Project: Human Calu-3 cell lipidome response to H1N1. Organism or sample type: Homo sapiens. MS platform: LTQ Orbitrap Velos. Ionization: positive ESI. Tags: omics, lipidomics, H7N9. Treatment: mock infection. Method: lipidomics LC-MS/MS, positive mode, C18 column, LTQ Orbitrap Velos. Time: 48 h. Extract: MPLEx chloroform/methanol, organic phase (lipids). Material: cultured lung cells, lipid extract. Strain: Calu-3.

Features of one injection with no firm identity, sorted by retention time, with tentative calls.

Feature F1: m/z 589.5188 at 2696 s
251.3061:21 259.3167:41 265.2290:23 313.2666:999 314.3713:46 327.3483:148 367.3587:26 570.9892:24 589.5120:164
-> Best ion formula, uncertain: C38H69O4+. A better scan would help confirm this. Some main peaks are unassigned, so the spectrum may be mixed.

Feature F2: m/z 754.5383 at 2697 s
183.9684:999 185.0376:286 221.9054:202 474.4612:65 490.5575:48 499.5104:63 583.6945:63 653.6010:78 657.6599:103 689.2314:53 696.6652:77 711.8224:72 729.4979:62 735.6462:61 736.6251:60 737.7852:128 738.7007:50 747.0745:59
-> Best ion formula, uncertain: C42H77NO8P+. A better scan would help confirm this. Some main peaks are unassigned, so the spectrum may be mixed.

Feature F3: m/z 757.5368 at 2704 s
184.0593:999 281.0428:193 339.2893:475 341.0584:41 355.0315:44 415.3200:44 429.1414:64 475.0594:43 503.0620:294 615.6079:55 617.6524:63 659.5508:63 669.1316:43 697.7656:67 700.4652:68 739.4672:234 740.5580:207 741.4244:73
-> Best ion formula, uncertain: C42H78O9P+.
